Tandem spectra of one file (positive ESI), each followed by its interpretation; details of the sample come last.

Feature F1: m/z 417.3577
S (above 33% of base peak) at m/z 81.0705 [C6H9+] 95.0861 [C7H11+] 121.1015 [C9H13+] 67.0550 [C5H7+] 79.0550 [C6H7+] 135.1168 [C10H15+] 93.0701 [C7H9+] 303.3047 [C22H39+] 107.0862 [C8H11+] 109.1016 [C8H13+].
M (8-33%) at m/z 321.3156 [C22H41O+ (C2H8O4 lost)] 69.0706 [C5H9+] 57.0707 [C4H9+] 83.0862 [C6H11+] 55.0551 [C4H7+] 363.3237 381.3360 [C24H45O3+ (2 H2O lost)] 119.0859 [C9H11+].
Result: C24H49O5+; most likely C24H48O5 as [M+H]+. No structure assigned. Estimated probability 0.79. Collision energy 27.5.

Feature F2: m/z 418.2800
S (above 33% of base peak) at m/z 69.0707 [C5H9+] 349.2379 67.0550 [C5H7+] 81.0705 [C6H9+] 275.2009 [C18H27O2+] 109.1014 [C8H13+] 79.0549 [C6H7+] 91.0547 [C7H7+] 93.0704 [C7H9+] 95.0862 [C7H11+] 229.1433 [C12H21O4+] 107.0858 [C8H11+] 119.0860 [C9H11+].
M (8-33%) at m/z 418.2811 [C21H40NO7+ precursor] 105.0702 [C8H9+] 55.0550 [C4H7+] 133.1012 [C10H13+] 83.0860 [C6H11+].
Result: C21H40NO7+; most likely C21H36O7 as [M+NH4]+. No structure assigned. Estimated probability 0.81. Collision energy 27.5.

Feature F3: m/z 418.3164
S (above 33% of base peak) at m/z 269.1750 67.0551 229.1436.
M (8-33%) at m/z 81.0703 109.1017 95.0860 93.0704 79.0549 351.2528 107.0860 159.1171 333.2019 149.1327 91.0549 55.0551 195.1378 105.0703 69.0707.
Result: Low-mass fragments fit 159.1171 C12H15+, 149.1327 C11H17+, 109.1017 C8H13+, 107.0860 C8H11+, 105.0703 C8H9+, 95.0860 C7H11+, 93.0704 C7H9+, 91.0549 C7H7+, 81.0703 C6H9+. Collision energy 27.5.

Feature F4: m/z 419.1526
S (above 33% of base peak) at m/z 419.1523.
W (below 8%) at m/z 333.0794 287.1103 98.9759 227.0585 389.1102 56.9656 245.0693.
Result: Tentative composition C16H28NaO11+. Collision energy 27.5.

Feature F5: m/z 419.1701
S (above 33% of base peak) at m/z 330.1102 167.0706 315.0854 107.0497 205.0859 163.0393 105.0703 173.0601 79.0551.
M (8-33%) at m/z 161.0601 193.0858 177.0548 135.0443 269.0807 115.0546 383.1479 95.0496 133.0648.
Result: Low-mass fragments fit 167.0706 C9H11O3+, 133.0648 C9H9O+, 115.0546 C9H7+, 107.0497 C7H7O+, 105.0703 C8H9+, 95.0496 C6H7O+. Collision energy 27.5.

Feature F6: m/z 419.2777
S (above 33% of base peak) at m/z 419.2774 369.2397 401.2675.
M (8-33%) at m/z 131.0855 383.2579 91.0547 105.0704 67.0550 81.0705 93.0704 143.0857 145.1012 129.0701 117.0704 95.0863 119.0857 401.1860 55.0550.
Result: Precursor loses H2O to 401.2675, 2 H2O to 383.2579. Low-mass fragments fit 145.1012 C11H13+, 143.0857 C11H11+, 131.0855 C10H11+, 129.0701 C10H9+, 119.0857 C9H11+, 117.0704 C9H9+, 105.0704 C8H9+, 93.0704 C7H9+, 91.0547 C7H7+, 81.0705 C6H9+. Possible markers: 91.0547 (benzyl or tropylium). Formula candidates: C23H40NaO5+ (score 0.15, explains 68%). Collision energy 27.5.

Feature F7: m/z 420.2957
S (above 33% of base peak) at m/z 81.0705 [C6H9+] 67.0551 [C5H7+] 351.2527 71.0863 [C5H11+] 79.0549 [C6H7+] 173.1174 [C9H17O3+] 99.0807 [C6H11O+] 91.0547 [C7H7+] 93.0705 [C7H9+] 95.0861 [C7H11+] 55.0551 [C4H7+].
M (8-33%) at m/z 109.1015 [C8H13+] 277.2164 [C18H29O2+] 151.1117 [C10H15O+] 105.0702 [C8H9+] 107.0862 [C8H11+] 179.1433 [C12H19O+] 253.1796.
Result: Tentative composition C21H42NO7+. Estimated probability 0.68. Collision energy 27.5.

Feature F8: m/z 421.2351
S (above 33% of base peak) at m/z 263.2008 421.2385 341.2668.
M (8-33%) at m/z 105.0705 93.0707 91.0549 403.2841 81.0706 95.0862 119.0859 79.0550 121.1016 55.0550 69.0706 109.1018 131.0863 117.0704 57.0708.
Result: Low-mass fragments fit 121.1016 C9H13+, 119.0859 C9H11+, 117.0704 C9H9+, 109.1018 C8H13+, 105.0705 C8H9+, 95.0862 C7H11+, 91.0549 C7H7+. Possible markers: 91.0549 (benzyl or tropylium). Collision energy 27.5.

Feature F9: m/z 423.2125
S (above 33% of base peak) at m/z 423.2119 [C21H31N2O7+ precursor] 110.0968 [C7H12N+].
M (8-33%) at m/z 139.0390 [C7H7O3+] 108.0812 [C7H10N+].
W (below 8%) at m/z 93.0703 [C7H9+] 138.1279 [C9H16N+] 82.0658 [C5H8N+] 68.0503 [C4H6N+] 95.0736 391.1861 [C20H27N2O6+ (CH4O lost)] 221.1652 [C13H21N2O+] 91.0549 [C7H7+] 267.1711 [C14H23N2O3+] 70.0658 [C4H8N+] 55.0551 [C4H7+] 153.0547 [C8H9O3+] 146.0601 [C9H8NO+] 80.0501 [C5H6N+].
Result: Tentative composition C21H31N2O7+. Estimated probability 0.55. Collision energy 27.5.

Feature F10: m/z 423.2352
S (above 33% of base peak) at m/z 423.2356 [C21H36NaO7+ precursor].
W (below 8%) at m/z 377.0550 81.0707 [C6H9+] 395.0644 335.1832 [C17H28NaO5+ (C4H8O2 lost)] 359.0442 210.0205 67.0552 [C5H7+] 93.0705 [C7H9+] 69.0705 [C5H9+] 91.0549 [C7H7+] 95.0857 [C7H11+] 97.0656 [C6H9O+] 148.0750 109.1017 [C8H13+] 159.1166 [C12H15+] 161.1325 [C12H17+] 55.0185 [C3H3O+].
Result: Tentative composition C21H36NaO7+. Estimated probability 0.60. Collision energy 27.5.

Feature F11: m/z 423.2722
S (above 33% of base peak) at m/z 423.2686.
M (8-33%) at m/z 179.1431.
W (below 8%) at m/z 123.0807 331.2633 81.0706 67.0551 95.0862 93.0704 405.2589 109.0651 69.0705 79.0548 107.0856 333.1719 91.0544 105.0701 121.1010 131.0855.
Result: Low-mass fragments fit 131.0855 C10H11+, 123.0807 C8H11O+, 121.1010 C9H13+, 109.0651 C7H9O+, 107.0856 C8H11+, 105.0701 C8H9+, 93.0704 C7H9+, 91.0544 C7H7+, 79.0548 C6H7+. Possible markers: 91.0544 (benzyl or tropylium). Formula candidates: C22H40NaO6+ (score 0.26, explains 62%). Collision energy 27.5.

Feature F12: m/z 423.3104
S (above 33% of base peak) at m/z 423.3104 [C25H43O5+ precursor] 179.1431 [C12H19O+] 123.0806 [C8H11O+].
M (8-33%) at m/z 331.2629 [C22H35O2+ (C3H8O3 lost)] 109.0651 [C7H9O+] 81.0706 [C6H9+] 95.0861 [C7H11+] 135.0805 [C9H11O+] 107.0860 [C8H11+].
W (below 8%) at m/z 67.0550 [C5H7+] 93.0705 [C7H9+] 69.0707 [C5H9+] 349.2729 55.0551 [C4H7+] 119.0859 [C9H11+] 105.0703 [C8H9+] 79.0549 [C6H7+] 109.1014 [C8H13+].
Result: C25H43O5+; most likely C25H42O5 as [M+H]+. No structure assigned. Estimated probability 0.83. Collision energy 27.5.
Chance of each structure for C25H42O5 [M+H]+: CCCCCc1oc(C=CCCCCCCCCC(=O)OCC(O)CO)c(C)c1C (in silico), p=16% | something else, p=84%

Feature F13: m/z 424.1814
S (above 33% of base peak) at m/z 227.0913 [C11H15O5+] 195.0653 [C10H11O4+] 139.0390 [C7H7O3+].
M (8-33%) at m/z 149.0596 [C9H9O2+] 209.0811 [C11H13O4+] 141.0546 [C7H9O3+] 177.0548 [C10H9O3+] 183.0653 [C9H11O4+] 209.1540 [C13H21O2+] 167.0704 [C9H11O3+] 95.0497 [C6H7O+] 155.0339 [C7H7O4+] 121.0650 [C8H9O+] 109.0289 [C6H5O2+] 181.0860 [C10H13O3+] 71.0499 [C4H7O+] 123.0443 [C7H7O2+] 85.0291 [C4H5O2+].
Result: Tentatively Morroniside, COC(=O)C1=COC(OC2OC(CO)C(O)C(O)C2O)C2C(C)OC(O)CC12 or a related isomer (C17H26O11, [M+NH4]+). Class: Organooxygen compounds. Estimated probability 0.57. Collision energy 27.5.
Chance of each structure for C17H26O11 [M+NH4]+: Morroniside, COC(=O)C1=COC(OC2OC(CO)C(O)C(O)C2O)C2C(C)OC(O)CC12, p=35% | something else, p=65%

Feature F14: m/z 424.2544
S (above 33% of base peak) at m/z 183.1381 [C11H19O2+] 155.1431 [C10H19O+] 111.0808 [C7H11O+] 201.1485 [C11H21O3+].
M (8-33%) at m/z 71.0863 [C5H11+] 99.0810 [C6H11O+] 69.0707 [C5H9+].
W (below 8%) at m/z 85.0654 [C5H9O+] 81.0706 [C6H9+] 83.0863 [C6H11+] 245.1760 [C13H25O4+] 55.0551 [C4H7+] 85.0292 [C4H5O2+] 95.0862 [C7H11+] 91.0548 [C7H7+] 227.1638 [C13H23O3+].
Result: C19H38NO9+; most likely C19H34O9 as [M+NH4]+. No structure assigned. Estimated probability 0.87. Collision energy 27.5.

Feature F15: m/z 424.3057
S (above 33% of base peak) at m/z 89.0603 239.1492 133.0861 93.0705 [C7H9+] 79.0550 [C6H7+] 277.2168 [C18H29O2+] 81.0706 [C6H9+] 107.0862 [C8H11+].
M (8-33%) at m/z 57.0708 [C4H9+] 121.1015 [C9H13+] 67.0552 [C5H7+] 95.0860 [C7H11+] 135.1168 [C10H15+] 71.0863 [C5H11+] 407.3362 69.0706 [C5H9+] 105.0702 [C8H9+] 109.1013 [C8H13+].
Result: Tentative composition C24H42NO5+. Estimated probability 0.87. Collision energy 27.5.

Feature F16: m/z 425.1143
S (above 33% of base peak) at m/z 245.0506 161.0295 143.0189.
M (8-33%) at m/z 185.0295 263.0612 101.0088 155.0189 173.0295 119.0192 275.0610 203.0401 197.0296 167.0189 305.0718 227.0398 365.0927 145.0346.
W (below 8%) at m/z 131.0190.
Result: Precursor loses C6H10O5 to 263.0612, C6H12O6 to 245.0506, C12H20O10 to 101.0088. Formula candidates: C20H22N2NaO5S+ (score 0.12, explains 95%). Collision energy 27.5.

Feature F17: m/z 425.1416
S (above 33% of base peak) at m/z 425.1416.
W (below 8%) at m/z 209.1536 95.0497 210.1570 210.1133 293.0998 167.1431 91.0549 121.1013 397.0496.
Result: Precursor loses C5H8O4 to 293.0998. Low-mass fragments fit 167.1431 C11H19O+, 121.1013 C9H13+, 95.0497 C6H7O+. Collision energy 27.5.

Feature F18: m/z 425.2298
S (above 33% of base peak) at m/z 425.2296 [C24H34NaO5+ precursor].
M (8-33%) at m/z 81.0704 [C6H9+] 69.0706 [C5H9+] 93.0703 [C7H9+] 95.0859 [C7H11+] 153.0184 [C7H5O4+].
W (below 8%) at m/z 342.9611 165.0906 [C10H13O2+] 223.9034 63.0233 [C5H3+] 149.0967 [C10H13O+] 119.0859 [C9H11+] 177.7961.
Result: Tentative composition C24H34NaO5+. Estimated probability 0.64. Collision energy 27.5.

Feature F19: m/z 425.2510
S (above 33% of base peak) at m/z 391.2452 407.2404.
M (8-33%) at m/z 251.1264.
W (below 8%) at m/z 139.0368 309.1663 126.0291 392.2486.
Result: Precursor loses H2O to 407.2404. Formula candidates: C21H38NaO7+ (score 0.77, explains 67%). The first would be C21H38O7 as [M+Na]+. Under C21H38NaO7+: assigned ions: 407.2404 C21H36NaO6+, 251.1264 C12H20NaO4+, 139.0368 C5H8NaO3+. Collision energy 27.5.

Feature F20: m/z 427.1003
S (above 33% of base peak) at m/z 427.1014 [C20H20NaO9+ precursor] 163.0390 [C9H7O3+].
M (8-33%) at m/z 247.1689 135.0440 [C8H7O2+] 163.1119 [C11H15O+] 85.0291 [C4H5O2+] 181.0505 [C9H9O4+].
W (below 8%) at m/z 98.9760 136.0490 161.0953 120.0811 285.0738 [C14H14NaO5+] 117.0338 [C8H5O+] 301.8641 237.0294 163.9630 59.9212 79.0550 [C6H7+].
Result: C20H20NaO9+; most likely C20H20O9 as [M+Na]+. No structure assigned. Estimated probability 0.73. Collision energy 27.5.

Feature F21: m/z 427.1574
S (above 33% of base peak) at m/z 150.0775 [C6H8N5+].
M (8-33%) at m/z 295.1148.
Result: Tentatively CC(O)C(NC(=O)N(C)c1ncnc2c1ncn2C1OC(CO)C(O)C1O)C(=O)O (C16H22N6O8, [M+H]+). Estimated probability 0.51. Collision energy 27.5.
Chance of each structure for C16H22N6O8 [M+H]+: CC(O)C(NC(=O)N(C)c1ncnc2c1ncn2C1OC(CO)C(O)C1O)C(=O)O, p=51% | something else, p=49%

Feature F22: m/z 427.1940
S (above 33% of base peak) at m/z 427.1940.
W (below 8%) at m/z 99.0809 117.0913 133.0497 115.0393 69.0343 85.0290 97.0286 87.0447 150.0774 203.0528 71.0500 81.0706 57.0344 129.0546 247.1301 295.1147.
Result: Formula candidates: C19H32NaO9+ (score 0.64, explains 67%); C25H31O4S+ (score 0.26, explains 67%). The first would be C19H32O9 as [M+Na]+. Under C19H32NaO9+: assigned ions: 247.1301 C13H20NaO3+, 203.0528 C6H12NaO6+, 133.0497 C5H9O4+, 129.0546 C6H9O3+, 117.0913 C6H13O2+, 115.0393 C5H7O3+, 99.0809 C6H11O+, 97.0286 C5H5O2+, 87.0447 C4H7O2+, 85.0290 C4H5O2+, 81.0706 C6H9+, 71.0500 C4H7O+, 69.0343 C4H5O+, 57.0344 C3H5O+. Collision energy 27.5.

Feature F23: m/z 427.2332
S (above 33% of base peak) at m/z 265.1798 [C16H25O3+] 165.1275 [C11H17O+] 85.0290 [C4H5O2+] 247.1694 [C16H23O2+].
M (8-33%) at m/z 95.0497 [C6H7O+] 83.0498 [C5H7O+] 69.0343 [C4H5O+] 55.0551 [C4H7+] 427.2296 [C22H35O8+ precursor] 101.0601 [C5H9O2+] 97.0289 [C5H5O2+] 105.0702 [C8H9+] 135.0804 [C9H11O+] 107.0859 [C8H11+] 109.0652 [C7H9O+] 135.1170 [C10H15+] 163.1118 [C11H15O+] 81.0705 [C6H9+].
Result: C22H35O8+; most likely C22H34O8 as [M+H]+. No structure assigned. Estimated probability 0.75. Collision energy 27.5.

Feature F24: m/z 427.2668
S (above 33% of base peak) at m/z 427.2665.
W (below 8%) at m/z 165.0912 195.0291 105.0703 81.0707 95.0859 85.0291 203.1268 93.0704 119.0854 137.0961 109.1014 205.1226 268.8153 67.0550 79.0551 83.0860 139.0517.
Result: Low-mass fragments fit 137.0961 C9H13O+, 119.0854 C9H11+, 109.1014 C8H13+, 105.0703 C8H9+, 95.0859 C7H11+, 93.0704 C7H9+, 83.0860 C6H11+. Formula candidates: C21H40NaO7+ (score 0.37, explains 63%). Collision energy 27.5.

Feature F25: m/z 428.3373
S (above 33% of base peak) at m/z 428.3365 [C24H46NO5+ precursor] 60.0453 [C2H6NO+] 138.0914 [C8H12NO+].
M (8-33%) at m/z 156.1021 [C8H14NO2+] 410.3264 [C24H44NO4+ (H2O lost)] 93.0705 [C7H9+] 67.0551 [C5H7+] 94.0656 [C6H8N+] 82.0659 [C5H8N+] 95.0496 [C6H7O+] 95.0861 [C7H11+] 81.0705 [C6H9+] 126.0918 [C7H12NO+] 55.0551 [C4H7+] 85.0655 [C5H9O+] 110.0969 [C7H12N+] 79.0549 [C6H7+] 174.1125 [C8H16NO3+].
Result: Tentative composition C24H46NO5+. Estimated probability 0.59. Collision energy 27.5.
